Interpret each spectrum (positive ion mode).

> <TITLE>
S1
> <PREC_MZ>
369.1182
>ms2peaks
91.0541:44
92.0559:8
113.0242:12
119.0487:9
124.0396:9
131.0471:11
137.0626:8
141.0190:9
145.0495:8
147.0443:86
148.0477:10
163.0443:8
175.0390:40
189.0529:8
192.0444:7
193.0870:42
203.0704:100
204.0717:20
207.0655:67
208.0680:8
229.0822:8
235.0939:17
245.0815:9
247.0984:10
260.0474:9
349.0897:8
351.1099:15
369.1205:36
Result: Likely formula C17H20O9 ([M+H]+, ion C17H21O9+). Elutes at 1.9 min.
Peak formulas, by exact mass: 91.0541 = C7H7+; 113.0242 = C5H5O3+; 119.0487 = C8H7O+; 141.0190 = C6H5O4+; 145.0495 = C6H9O4+; 147.0443 = C9H7O2+; 175.0390 = C10H7O3+; 193.0870 = C11H13O3+; 203.0704 = C12H11O3+; 207.0655 = C11H11O4+; 245.0815 = C14H13O4+; 369.1205 = precursor

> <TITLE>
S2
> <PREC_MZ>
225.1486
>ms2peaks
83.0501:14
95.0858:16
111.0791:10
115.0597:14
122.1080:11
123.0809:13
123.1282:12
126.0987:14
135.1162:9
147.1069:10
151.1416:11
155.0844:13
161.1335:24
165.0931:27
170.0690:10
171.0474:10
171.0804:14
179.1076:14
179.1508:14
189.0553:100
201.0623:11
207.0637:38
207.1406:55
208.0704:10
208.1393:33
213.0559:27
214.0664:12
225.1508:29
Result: Best ion formula, uncertain: C13H21O3+. Much of the strong signal is not assigned to this ion. Elutes at 2.2 min.

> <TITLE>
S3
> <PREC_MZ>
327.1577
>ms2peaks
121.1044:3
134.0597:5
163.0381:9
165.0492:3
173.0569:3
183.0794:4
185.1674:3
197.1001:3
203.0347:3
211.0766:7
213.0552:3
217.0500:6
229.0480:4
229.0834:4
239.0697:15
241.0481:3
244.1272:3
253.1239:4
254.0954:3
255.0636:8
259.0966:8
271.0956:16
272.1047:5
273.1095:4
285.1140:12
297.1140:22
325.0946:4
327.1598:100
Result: Composition C20H23O4+; not identified further. This scan alone may not settle the call. Elutes at 2.1 min.

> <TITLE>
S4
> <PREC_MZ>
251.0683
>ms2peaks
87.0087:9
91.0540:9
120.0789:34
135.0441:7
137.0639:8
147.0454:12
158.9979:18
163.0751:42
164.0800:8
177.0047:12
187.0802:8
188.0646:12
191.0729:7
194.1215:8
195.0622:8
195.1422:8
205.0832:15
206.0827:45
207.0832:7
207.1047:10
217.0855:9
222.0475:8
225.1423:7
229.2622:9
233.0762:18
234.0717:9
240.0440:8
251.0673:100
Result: Low-mass fragments fit 91.0540 C7H7+. Possible markers: 91.0540 (benzyl or tropylium). Elutes at 2.0 min.

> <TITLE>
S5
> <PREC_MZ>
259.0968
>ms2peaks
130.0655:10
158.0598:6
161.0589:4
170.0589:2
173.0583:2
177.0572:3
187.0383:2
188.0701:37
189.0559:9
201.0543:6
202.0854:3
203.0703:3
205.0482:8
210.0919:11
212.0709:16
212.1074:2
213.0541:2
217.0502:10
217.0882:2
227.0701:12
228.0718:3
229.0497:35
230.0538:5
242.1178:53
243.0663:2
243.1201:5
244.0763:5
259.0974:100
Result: Composition C15H15O4+; not identified further. This scan alone may not settle the call. Elutes at 2.0 min.

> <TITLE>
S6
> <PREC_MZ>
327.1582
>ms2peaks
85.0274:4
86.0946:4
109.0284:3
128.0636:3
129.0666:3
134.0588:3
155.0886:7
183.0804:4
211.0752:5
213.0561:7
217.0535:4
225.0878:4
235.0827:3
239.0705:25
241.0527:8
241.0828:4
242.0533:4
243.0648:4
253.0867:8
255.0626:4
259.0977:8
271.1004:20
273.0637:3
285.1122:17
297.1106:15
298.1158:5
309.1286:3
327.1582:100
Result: Neutral losses: C3H6 to 285.1122. Low-mass fragments fit 85.0274 C4H5O2+. Elutes at 2.1 min.

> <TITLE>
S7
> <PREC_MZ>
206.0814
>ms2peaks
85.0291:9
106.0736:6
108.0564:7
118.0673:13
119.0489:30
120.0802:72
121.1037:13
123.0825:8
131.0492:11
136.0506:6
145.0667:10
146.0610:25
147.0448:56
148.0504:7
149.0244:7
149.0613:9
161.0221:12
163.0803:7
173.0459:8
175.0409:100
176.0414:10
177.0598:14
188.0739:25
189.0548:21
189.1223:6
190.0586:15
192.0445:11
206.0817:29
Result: Composition C11H12NO3+; not identified further. Possibly formed in the source. Elutes at 2.0 min.

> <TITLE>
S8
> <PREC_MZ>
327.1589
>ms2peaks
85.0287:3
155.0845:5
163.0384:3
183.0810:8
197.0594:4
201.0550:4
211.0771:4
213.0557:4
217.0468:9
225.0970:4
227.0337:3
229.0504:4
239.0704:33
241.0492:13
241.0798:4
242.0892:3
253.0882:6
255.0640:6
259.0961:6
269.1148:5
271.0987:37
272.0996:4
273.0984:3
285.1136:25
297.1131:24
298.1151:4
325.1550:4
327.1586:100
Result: Likely formula C20H22O4 ([M+H]+, ion C20H23O4+). Elutes at 2.0 min.
Peak formulas, by exact mass: 85.0287 = C4H5O2+; 155.0845 = C12H11+; 163.0384 = C9H7O3+; 183.0810 = C13H11O+; 197.0594 = C13H9O2+; 201.0550 = C12H9O3+; 213.0557 = C13H9O3+; 227.0337 = C13H7O4+; 229.0504 = C13H9O4+ loss of C7H14; 239.0704 = C15H11O3+ loss of C5H12O; 241.0492 = C14H9O4+ loss of C6H14; 255.0640 = C15H11O4+ loss of C5H12; 259.0961 = C15H15O4+ loss of C5H8; 285.1136 = C17H17O4+ loss of C3H6; 297.1131 = C18H17O4+ loss of C2H6
Ranked candidates for C20H22O4 [M+H]+: Dentatin, C=CC(C)(C)c1c2c(c(OC)c3ccc(=O)oc13)C=CC(C)(C)O2 29%; C=CC(C)(C)c1c(OC)c2c(c3ccc(=O)oc13)OC(C)(C)C=C2 17%; something else 54%

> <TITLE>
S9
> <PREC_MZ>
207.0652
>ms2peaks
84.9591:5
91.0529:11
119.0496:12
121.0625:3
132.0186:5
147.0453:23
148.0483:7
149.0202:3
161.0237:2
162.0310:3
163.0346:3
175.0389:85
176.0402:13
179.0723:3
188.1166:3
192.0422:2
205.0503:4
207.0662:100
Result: Composition C11H11O4+; not identified further. This scan alone may not settle the call. Elutes at 2.3 min.
Peak formulas, by exact mass: 119.0496 = C8H7O+ loss of C3H4O3; 175.0389 = C10H7O3+ loss of CH4O; 207.0662 = precursor

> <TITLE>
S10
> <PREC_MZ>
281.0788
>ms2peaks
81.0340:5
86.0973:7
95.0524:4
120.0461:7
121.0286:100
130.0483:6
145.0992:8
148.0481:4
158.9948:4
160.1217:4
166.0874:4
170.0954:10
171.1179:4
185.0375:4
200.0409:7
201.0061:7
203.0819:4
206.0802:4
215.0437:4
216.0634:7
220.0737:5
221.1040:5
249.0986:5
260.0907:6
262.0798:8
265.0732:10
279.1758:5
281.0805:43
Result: Best ion formula, uncertain: C15H14NaO4+. Elutes at 2.1 min.
Peak formulas, by exact mass: 81.0340 = C5H5O+; 121.0286 = C7H5O2+; 281.0805 = precursor
Ranked candidates for C15H14O4 [M+Na]+: (4-ethoxyphenyl) 4-hydroxybenzoate, CCOc1ccc(OC(=O)c2ccc(O)cc2)cc1 14%; 2-phenoxyethyl 4-hydroxybenzoate, O=C(OCCOc1ccccc1)c1ccc(O)cc1 6%; something else 80%

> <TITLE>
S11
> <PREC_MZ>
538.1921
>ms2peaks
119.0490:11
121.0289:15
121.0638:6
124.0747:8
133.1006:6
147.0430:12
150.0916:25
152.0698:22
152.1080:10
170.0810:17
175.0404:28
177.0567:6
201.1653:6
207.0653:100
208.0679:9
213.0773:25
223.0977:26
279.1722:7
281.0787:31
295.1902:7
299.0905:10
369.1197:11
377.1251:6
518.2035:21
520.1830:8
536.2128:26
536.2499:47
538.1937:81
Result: Likely formula C25H31NO12 ([M+H]+, ion C25H32NO12+). Elutes at 2.0 min.
Peak formulas, by exact mass: 119.0490 = C8H7O+; 121.0289 = C7H5O2+; 121.0638 = C8H9O+; 124.0747 = C7H10NO+; 133.1006 = C10H13+; 150.0916 = C9H12NO+; 152.0698 = C8H10NO2+; 170.0810 = C8H12NO3+; 207.0653 = C11H11O4+; 213.0773 = C13H11NO2+•; 223.0977 = C12H15O4+; 295.1902 = C17H27O4+; 299.0905 = C17H15O5+; 369.1197 = C17H21O9+; 520.1830 = C25H30NO11+ loss of H2O; 538.1937 = precursor
Ranked candidates for C25H31NO12 [M+H]+: COc1cc(C=CC(=O)OCC2OC(OCc3cnc(C)c(O)c3CO)C(O)C(O)C2O)cc(OC)c1O (in silico) 10%; something else 90%

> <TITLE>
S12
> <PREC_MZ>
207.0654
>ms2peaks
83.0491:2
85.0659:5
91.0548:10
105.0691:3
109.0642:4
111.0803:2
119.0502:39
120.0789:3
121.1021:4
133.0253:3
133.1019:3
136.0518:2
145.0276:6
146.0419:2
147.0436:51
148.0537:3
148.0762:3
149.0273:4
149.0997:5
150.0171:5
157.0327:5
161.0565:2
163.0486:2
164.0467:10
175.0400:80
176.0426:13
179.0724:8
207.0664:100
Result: Composition C11H11O4+; not identified further. This scan alone may not settle the call. Elutes at 2.0 min.

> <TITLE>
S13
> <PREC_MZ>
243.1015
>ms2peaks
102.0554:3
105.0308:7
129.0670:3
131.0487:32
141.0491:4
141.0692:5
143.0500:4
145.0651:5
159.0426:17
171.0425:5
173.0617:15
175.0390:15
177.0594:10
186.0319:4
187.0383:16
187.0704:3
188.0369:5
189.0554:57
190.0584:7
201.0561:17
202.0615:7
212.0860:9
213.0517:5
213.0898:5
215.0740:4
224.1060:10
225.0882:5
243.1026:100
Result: Composition C15H15O3+; not identified further. This scan alone may not settle the call. Elutes at 2.3 min.
Peak formulas, by exact mass: 131.0487 = C9H7O+; 141.0692 = C11H9+; 143.0500 = C10H7O+; 145.0651 = C10H9O+ loss of C5H6O2; 175.0390 = C10H7O3+ loss of C5H8; 187.0383 = C11H7O3+ loss of C4H8; 189.0554 = C11H9O3+ loss of C4H6; 213.0898 = C14H13O2+ loss of CH2O; 243.1026 = precursor
Ranked candidates: Auraptenol, C=C(C)C(O)Cc1c(OC)ccc2ccc(=O)oc12 as [M+H-H2O]+ 18%; Meranzin, COc1ccc2ccc(=O)oc2c1CC(O)C(C)(C)O as [M+H-2H2O]+ 5%; something else 77%

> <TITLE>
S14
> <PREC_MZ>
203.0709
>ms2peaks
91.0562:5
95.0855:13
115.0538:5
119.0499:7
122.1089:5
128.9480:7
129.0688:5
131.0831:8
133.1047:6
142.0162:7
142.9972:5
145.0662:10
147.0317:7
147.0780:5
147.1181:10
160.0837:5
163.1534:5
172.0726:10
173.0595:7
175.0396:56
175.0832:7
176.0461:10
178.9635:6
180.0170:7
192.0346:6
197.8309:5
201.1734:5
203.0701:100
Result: Best ion formula, uncertain: C12H11O3+. Elutes at 2.1 min.

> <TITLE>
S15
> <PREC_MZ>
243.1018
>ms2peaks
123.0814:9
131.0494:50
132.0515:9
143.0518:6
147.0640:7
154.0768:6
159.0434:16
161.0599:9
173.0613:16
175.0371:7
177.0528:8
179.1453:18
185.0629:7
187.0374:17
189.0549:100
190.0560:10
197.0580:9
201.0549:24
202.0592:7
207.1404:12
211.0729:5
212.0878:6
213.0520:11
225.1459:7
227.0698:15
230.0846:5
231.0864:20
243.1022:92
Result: Composition C15H15O3+; not identified further. This scan alone may not settle the call. Elutes at 2.2 min.
Peak formulas, by exact mass: 131.0494 = C9H7O+; 159.0434 = C10H7O2+ loss of C5H8O; 161.0599 = C10H9O2+ loss of C5H6O; 189.0549 = C11H9O3+ loss of C4H6; 201.0549 = C12H9O3+ loss of C3H6; 227.0698 = C14H11O3+ loss of CH4; 243.1022 = precursor
Ranked candidates: Meranzin, COc1ccc2ccc(=O)oc2c1CC(O)C(C)(C)O as [M+H-2H2O]+ 6%; Auraptenol, C=C(C)C(O)Cc1c(OC)ccc2ccc(=O)oc12 as [M+H-H2O]+ 5%; something else 89%

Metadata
Organism or sample type: Citrus sinensis
Mass spectrometer: maXis 4G
Preparation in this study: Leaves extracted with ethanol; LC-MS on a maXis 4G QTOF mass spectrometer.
Extract: ethanol
Method: maXis 4G LC-MS
Material: leaf
Data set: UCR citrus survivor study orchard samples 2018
